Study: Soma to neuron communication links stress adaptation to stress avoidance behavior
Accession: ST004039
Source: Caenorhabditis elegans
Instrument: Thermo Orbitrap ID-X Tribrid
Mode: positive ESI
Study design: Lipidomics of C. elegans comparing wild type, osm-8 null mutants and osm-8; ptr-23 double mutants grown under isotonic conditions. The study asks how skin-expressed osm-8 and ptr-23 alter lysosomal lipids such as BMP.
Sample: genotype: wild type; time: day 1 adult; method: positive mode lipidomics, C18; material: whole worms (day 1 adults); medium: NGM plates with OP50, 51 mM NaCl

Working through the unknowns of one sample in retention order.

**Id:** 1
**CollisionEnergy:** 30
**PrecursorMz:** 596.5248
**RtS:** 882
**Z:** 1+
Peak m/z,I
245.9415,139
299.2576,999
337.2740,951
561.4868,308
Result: Neutral losses: H2O + NH3 to 561.4868. Ion formula probably C36H70NO5+.

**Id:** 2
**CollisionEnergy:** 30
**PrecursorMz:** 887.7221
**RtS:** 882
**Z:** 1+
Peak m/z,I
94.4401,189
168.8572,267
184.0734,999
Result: C50H100N2O8P+; most likely C50H96NO8P as [M+NH4]+. No structure assigned. A better scan would help confirm this. Estimated probability 0.77.

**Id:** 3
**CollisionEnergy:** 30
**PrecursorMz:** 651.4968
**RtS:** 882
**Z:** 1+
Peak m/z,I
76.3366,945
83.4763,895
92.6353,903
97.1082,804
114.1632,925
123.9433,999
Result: Ion formula probably C40H68NaO5+. This ion alone may not settle the call. Much of the strong signal is not assigned to this ion.
